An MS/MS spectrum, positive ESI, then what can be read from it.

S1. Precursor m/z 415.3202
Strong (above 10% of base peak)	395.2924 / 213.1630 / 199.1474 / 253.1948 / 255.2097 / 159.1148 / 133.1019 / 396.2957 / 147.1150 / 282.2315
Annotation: Ion formula C27H43O3+; adduct and structure open. This scan alone may not settle the call. Estimated probability 0.92. Elutes at 5.7 min.
Peak formulas, by exact mass: 133.1019 C10H13+; 199.1474 C15H19+; 213.1630 C16H21+; 253.1948 C19H25+ (C8H18O3 lost); 255.2097 C19H27+ (C8H16O3 lost); 282.2315 C21H30+•

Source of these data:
Source given for the study: animalia
Mass spectrometer: maXis
Preparation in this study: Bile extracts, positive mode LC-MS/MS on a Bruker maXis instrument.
Material: bile
Method: positive mode LC-MS/MS, maXis
Dataset: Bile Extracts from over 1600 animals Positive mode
